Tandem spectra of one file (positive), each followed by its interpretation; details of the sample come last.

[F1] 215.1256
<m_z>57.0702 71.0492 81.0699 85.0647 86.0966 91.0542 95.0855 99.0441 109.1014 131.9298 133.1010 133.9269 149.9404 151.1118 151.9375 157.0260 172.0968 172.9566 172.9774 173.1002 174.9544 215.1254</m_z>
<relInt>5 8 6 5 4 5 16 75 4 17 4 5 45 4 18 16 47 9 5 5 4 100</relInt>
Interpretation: Best ion formula, uncertain: C9H20NaO4+. This spectrum alone may not be enough to confirm it. Retention time: 3.0 min.

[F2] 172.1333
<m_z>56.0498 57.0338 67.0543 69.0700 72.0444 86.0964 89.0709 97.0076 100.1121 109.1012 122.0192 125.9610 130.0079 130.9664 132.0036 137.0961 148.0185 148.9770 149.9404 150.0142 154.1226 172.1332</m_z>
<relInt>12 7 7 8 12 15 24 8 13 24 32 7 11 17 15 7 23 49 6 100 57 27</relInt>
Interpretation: Ion C9H18NO2+, likely [M+H]+ of C9H17NO2; structure open. Some main peaks are unassigned, so the spectrum may be mixed. Retention time: 3.2 min.

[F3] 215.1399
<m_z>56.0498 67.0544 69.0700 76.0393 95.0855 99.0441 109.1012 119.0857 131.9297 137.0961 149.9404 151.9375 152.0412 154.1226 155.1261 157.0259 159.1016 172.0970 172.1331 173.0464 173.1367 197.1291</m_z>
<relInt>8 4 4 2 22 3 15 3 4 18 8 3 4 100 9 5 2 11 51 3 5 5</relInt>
<label>"C3H6N+ (C7H13NO3 lost)" "" "C5H9+ (C5H10N2O3 lost)" "" "C7H11+ (C3H8N2O3 lost)" "" "C8H13+ (C2H6N2O3 lost)" "" "" "C9H13O+ (CH6N2O2 lost)" "" "" "" "C9H16NO+ (CH3NO2 lost)" "" "" "" "C8H14NO3+ (C2H5N lost)" "C9H18NO2+ (HNCO lost)" "" "" "C10H17N2O2+ (H2O lost)"</label>
Interpretation: [M+H]+ of C10H18N2O3, probably Dethiobiotin, CC1NC(=O)NC1CCCCCC(=O)O. Confidence 0.77. Retention time: 3.2 min.
Ranked candidates for C10H18N2O3 [M+H]+: Dethiobiotin, CC1NC(=O)NC1CCCCCC(=O)O (0.77); not listed (0.23)

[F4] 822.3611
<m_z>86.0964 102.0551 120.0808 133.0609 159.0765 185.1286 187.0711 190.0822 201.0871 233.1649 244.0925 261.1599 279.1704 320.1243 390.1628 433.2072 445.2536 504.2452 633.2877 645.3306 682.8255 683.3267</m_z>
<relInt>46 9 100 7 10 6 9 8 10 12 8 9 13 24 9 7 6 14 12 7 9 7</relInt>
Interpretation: Small ions: 159.0765 C6H11N2O3+, 120.0808 C8H10N+, 102.0551 C4H8NO2+, 86.0964 C5H12N+. Often a marker: 120.0808 (phenylalanine immonium), 86.0964 (leucine or isoleucine immonium); isomers are possible. No formula scored well. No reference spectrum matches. Retention time: 3.2 min.

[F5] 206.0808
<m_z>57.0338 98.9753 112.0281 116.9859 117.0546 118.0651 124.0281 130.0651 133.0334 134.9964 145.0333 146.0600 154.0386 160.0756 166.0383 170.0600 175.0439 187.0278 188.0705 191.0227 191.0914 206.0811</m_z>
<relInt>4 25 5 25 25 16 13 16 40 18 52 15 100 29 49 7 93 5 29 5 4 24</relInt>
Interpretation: Composition C11H12NO3+; not identified further. Some main peaks are unassigned, so the spectrum may be mixed. Retention time: 3.4 min.

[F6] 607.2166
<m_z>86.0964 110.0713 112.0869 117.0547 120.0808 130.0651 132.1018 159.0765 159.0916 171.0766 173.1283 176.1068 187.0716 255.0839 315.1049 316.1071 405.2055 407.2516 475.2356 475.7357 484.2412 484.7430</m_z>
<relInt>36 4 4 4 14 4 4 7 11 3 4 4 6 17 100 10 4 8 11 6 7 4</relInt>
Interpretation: Small ions: 159.0916 C10H11N2+, 159.0765 C6H11N2O3+, 120.0808 C8H10N+, 86.0964 C5H12N+. Often a marker: 86.0964 (leucine or isoleucine immonium); isomers are possible. No formula scored well. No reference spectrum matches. Retention time: 3.5 min.

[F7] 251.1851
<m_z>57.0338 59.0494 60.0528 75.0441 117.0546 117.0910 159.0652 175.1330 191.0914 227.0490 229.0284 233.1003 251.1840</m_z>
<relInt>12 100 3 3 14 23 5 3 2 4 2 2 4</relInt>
<label>"C3H5O+ (C9H22O4 lost)" "C3H7O+ (C9H20O4 lost)" "" "" "C5H9O3+ (C7H18O2 lost)" "C6H13O2+ (C6H14O3 lost)" "" "" "" "" "" "" "C12H27O5+ (precursor)"</label>
Interpretation: [M+H]+ of C12H26O5; best candidate, uncertain: Tetrapropylene glycol, CC(O)COC(C)COC(C)COC(C)CO. Confidence 0.51. Retention time: 3.5 min.
Ranked candidates for C12H26O5 [M+H]+: Tetrapropylene glycol, CC(O)COC(C)COC(C)COC(C)CO (0.51); CC(O)COCC(C)OC(C)COCC(C)O (0.07); 1-[2-[2-(2-hydroxypropoxy)propoxy]propoxy]propan-2-ol, CC(O)COCC(C)OCC(C)OCC(C)O (0.06); 3-[3-[3-(3-hydroxypropoxy)propoxy]propoxy]propan-1-ol, OCCCOCCCOCCCOCCCO (0.04); not listed (0.32)

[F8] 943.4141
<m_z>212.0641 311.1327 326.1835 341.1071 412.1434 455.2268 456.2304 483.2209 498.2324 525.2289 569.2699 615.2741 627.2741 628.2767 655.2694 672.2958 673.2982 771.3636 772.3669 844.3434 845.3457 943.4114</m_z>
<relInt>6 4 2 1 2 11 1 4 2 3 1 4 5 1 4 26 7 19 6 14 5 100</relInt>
<label>"" "" "" "" "" "" "" "" "" "" "" "" "" "" "" "" "" "" "" "C35H51N9NaO14+ (C5H9NO lost)" "" "C40H60N10NaO15+ (precursor)"</label>
Interpretation: Ion C40H60N10NaO15+, likely [M+Na]+ of C40H60N10O15; structure open. Another ion of the same compound would help confirm this. Confidence 0.78. Retention time: 3.6 min.

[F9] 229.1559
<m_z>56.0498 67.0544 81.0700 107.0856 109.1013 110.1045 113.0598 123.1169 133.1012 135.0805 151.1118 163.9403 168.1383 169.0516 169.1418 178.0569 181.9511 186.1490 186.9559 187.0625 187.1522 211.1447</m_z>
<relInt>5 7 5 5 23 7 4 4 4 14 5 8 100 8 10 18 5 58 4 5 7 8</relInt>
<label>"C3H6N+ (C8H15NO3 lost)" "C5H7+ (C6H14N2O3 lost)" "C6H9+ (C5H12N2O3 lost)" "C8H11+ (C3H10N2O3 lost)" "C8H13+ (C3H8N2O3 lost)" "" "C6H9O2+ (C5H12N2O lost)" "" "C10H13+ (CH8N2O3 lost)" "C9H11O+ (C2H10N2O2 lost)" "C10H15O+ (CH6N2O2 lost)" "" "C10H18NO+ (CH3NO2 lost)" "" "" "" "" "C10H20NO2+ (HNCO lost)" "" "" "" "C11H19N2O2+ (H2O lost)"</label>
Interpretation: Ion C11H21N2O3+, likely [M+H]+ of C11H20N2O3; structure open. Confidence 0.81. Retention time: 3.6 min.

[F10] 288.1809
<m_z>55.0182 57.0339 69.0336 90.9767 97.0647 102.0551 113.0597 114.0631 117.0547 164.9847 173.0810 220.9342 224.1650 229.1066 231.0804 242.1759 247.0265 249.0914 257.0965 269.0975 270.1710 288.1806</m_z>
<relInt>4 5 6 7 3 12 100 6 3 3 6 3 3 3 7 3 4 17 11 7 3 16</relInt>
<label>"" "C3H5O+" "C4H5O+" "" "" "" "C6H9O2+ (C8H17NO3 lost)" "" "" "" "C8H13O4+ (C6H13NO lost)" "" "" "" "" "" "" "" "" "" "" "C14H26NO5+ (precursor)"</label>
Interpretation: Best ion formula, uncertain: C14H26NO5+. This spectrum alone may not be enough to confirm it. Confidence 0.65. Retention time: 3.7 min.

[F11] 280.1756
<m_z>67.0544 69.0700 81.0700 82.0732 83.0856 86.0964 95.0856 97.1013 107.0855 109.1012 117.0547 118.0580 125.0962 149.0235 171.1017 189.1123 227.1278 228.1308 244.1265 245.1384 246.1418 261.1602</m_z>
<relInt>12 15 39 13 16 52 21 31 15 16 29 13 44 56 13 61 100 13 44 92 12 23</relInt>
<label>"C5H7+" "C5H9+" "C6H9+ (C6H17NO6 lost)" "" "C6H11+ (C6H15NO6 lost)" "C5H12N+ (C7H14O6 lost)" "C7H11+ (C5H15NO6 lost)" "C7H13+ (C5H13NO6 lost)" "C8H11+ (C4H15NO6 lost)" "C8H13+ (C4H13NO6 lost)" "C5H9O3+ (C7H17NO3 lost)" "" "C8H13O+ (C4H13NO5 lost)" "" "C9H15O3+ (C3H11NO3 lost)" "C9H17O4+ (C3H9NO2 lost)" "C12H19O4+ (2 H2O + NH3 lost)" "" "" "C12H21O5+ (H2O + NH3 lost)" "" ""</label>
Interpretation: Best ion formula, uncertain: C12H26NO6+. Confidence 0.63. Retention time: 3.7 min.

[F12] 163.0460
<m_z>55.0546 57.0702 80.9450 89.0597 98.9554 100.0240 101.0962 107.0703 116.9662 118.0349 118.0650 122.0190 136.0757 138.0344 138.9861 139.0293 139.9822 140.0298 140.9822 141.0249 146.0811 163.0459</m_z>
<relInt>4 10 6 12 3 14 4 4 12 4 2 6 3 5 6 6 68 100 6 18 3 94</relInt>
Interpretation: Small ions: 89.0597 C4H9O2+. No formula scored well. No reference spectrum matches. Retention time: 3.8 min.

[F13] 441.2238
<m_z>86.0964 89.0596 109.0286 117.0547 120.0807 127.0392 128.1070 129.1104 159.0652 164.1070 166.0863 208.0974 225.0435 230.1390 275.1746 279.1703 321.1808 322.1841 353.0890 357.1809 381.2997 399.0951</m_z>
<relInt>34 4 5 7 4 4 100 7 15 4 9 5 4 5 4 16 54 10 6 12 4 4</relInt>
<label>"C5H12N+" "C4H9O2+" "C6H5O2+" "C5H9O3+" "C8H10N+" "" "C7H14NO+" "" "C7H11O4+" "C10H14NO+" "C9H12NO2+" "C11H14NO3+" "" "C11H20NO4+" "C16H23N2O2+ (C5H10O6 lost)" "C15H23N2O3+ (C6H10O5 lost)" "C17H25N2O4+ (C4H8O4 lost)" "" "" "C20H25N2O4+ (CH8O4 lost)" "" ""</label>
Interpretation: Ion C21H33N2O8+, likely [M+H]+ of C21H32N2O8; structure open. Confidence 0.86. Retention time: 3.8 min.
Ranked candidates for C21H32N2O8 [M+H]+: CC(C)CC(NC1OC(CO)C(O)C(O)C1O)C(=O)NC(Cc1ccccc1)C(=O)O (in silico) (0.11); not listed (0.89)

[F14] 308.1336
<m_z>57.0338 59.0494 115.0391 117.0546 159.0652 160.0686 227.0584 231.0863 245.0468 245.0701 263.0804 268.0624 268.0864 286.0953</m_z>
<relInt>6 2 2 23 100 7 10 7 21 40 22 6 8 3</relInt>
<label>"C3H5O+" "" "" "C5H9O3+ (C7H13NO5 lost)" "C7H11O4+ (C5H11NO4 lost)" "" "" "C10H15O6+ (C2H7NO2 lost)" "" "" "" "" "" ""</label>
Interpretation: Ion C12H22NO8+, likely [M+NH4]+ of C12H18O8; structure open. Another ion of the same compound would help confirm this. Confidence 0.89. Retention time: 3.8 min.

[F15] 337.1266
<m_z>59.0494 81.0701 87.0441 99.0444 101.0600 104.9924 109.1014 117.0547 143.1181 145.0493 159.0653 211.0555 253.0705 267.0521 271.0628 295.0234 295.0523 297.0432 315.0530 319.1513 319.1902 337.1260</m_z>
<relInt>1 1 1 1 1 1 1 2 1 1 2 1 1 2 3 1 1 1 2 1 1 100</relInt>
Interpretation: Small ions: 159.0653 C7H11O4+, 143.1181 C7H15N2O+, 117.0547 C5H9O3+, 109.1014 C8H13+, 101.0600 C5H9O2+, 99.0444 C5H7O2+, 87.0441 C4H7O2+, 81.0701 C6H9+, 59.0494 C3H7O+. No formula scored well. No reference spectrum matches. Retention time: 3.8 min.

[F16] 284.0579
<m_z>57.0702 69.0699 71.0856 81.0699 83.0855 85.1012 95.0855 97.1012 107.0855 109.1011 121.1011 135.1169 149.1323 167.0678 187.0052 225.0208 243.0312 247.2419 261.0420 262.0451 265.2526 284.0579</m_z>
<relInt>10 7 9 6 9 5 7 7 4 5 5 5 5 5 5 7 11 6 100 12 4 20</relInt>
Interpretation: Reads as metal adduct ion. Confidence 0.56. Retention time: 3.8 min.

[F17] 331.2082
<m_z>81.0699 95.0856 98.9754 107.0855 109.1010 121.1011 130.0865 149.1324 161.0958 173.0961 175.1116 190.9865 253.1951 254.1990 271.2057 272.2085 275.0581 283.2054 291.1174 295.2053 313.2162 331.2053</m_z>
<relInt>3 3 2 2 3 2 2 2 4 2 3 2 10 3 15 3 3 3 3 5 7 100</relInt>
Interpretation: Best ion formula, uncertain: C21H29O3+. The selected precursor is its M+2 isotope peak. Confidence 0.68. Retention time: 4.1 min.

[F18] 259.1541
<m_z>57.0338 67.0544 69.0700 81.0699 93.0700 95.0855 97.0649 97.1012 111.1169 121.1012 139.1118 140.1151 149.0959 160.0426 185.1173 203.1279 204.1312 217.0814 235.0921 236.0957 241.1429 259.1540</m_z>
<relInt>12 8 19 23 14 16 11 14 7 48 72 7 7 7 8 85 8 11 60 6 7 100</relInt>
<label>"C3H5O+" "C5H7+ (C8H16O5 lost)" "C5H9+ (C8H14O5 lost)" "C6H9+ (C7H14O5 lost)" "C7H9+ (C6H14O5 lost)" "C7H11+ (C6H12O5 lost)" "C6H9O+ (C7H14O4 lost)" "C7H13+ (C6H10O5 lost)" "C8H15+ (C5H8O5 lost)" "C9H13+ (C4H10O5 lost)" "C9H15O+ (C4H8O4 lost)" "" "C10H13O+ (C3H10O4 lost)" "" "C10H17O3+ (C3H6O2 lost)" "C10H19O4+ (C3H4O lost)" "" "" "" "" "C13H21O4+ (H2O lost)" "C13H23O5+ (precursor)"</label>
Interpretation: Best ion formula, uncertain: C13H23O5+. Confidence 0.88. Retention time: 4.1 min.

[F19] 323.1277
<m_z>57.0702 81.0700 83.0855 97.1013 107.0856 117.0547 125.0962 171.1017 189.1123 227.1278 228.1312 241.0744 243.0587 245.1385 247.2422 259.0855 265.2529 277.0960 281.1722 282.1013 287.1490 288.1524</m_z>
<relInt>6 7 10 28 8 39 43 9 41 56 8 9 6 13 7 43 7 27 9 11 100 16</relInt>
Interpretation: Best ion formula, uncertain: C15H24NaO4S+. Another ion of the same compound would help confirm this. Retention time: 4.3 min.

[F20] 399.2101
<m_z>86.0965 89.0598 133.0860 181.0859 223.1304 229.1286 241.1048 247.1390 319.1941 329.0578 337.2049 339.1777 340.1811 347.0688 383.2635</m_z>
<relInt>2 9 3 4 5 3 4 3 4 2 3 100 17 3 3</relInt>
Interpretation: Small ions: 89.0598 C4H9O2+. Candidate ion formulas, none certain: C17H32N2NaO7+ 0.10. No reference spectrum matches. Retention time: 4.4 min.

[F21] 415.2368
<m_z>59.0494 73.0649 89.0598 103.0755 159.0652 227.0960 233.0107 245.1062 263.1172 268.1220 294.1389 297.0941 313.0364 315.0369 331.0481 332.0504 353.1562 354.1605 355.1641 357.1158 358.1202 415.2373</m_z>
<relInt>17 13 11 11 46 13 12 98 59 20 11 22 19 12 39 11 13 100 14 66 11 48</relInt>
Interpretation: Small ions: 159.0652 C7H11O4+, 103.0755 C5H11O2+, 89.0598 C4H9O2+, 73.0649 C4H9O+, 59.0494 C3H7O+. No formula scored well. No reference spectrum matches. Retention time: 4.4 min.

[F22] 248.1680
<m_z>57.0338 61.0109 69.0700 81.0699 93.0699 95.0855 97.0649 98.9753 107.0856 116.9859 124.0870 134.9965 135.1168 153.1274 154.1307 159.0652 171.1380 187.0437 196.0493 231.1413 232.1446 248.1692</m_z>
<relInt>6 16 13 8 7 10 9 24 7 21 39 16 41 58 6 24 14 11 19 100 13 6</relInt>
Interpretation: Mass differences fit NH3 to 231.1413. Candidate ion formulas, none certain: C12H26NO2S+ 0.54. If right, neutral C12H25NO2S, [M+H]+. If C12H26NO2S+: peaks explained: 231.1413 C12H23O2S+, 171.1380 C10H19O2+, 153.1274 C10H17O+, 135.1168 C10H15+, 107.0856 C8H11+, 97.0649 C6H9O+, 95.0855 C7H11+, 93.0699 C7H9+, 81.0699 C6H9+, 69.0700 C5H9+, 61.0109 C2H5S+, 57.0338 C3H5O+. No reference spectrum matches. Retention time: 4.5 min.

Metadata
Sample origin: Baboon
Mass spectrometer: Q Exactive
Study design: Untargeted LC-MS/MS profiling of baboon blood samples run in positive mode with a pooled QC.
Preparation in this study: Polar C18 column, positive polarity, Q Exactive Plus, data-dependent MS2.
Material: blood
Method: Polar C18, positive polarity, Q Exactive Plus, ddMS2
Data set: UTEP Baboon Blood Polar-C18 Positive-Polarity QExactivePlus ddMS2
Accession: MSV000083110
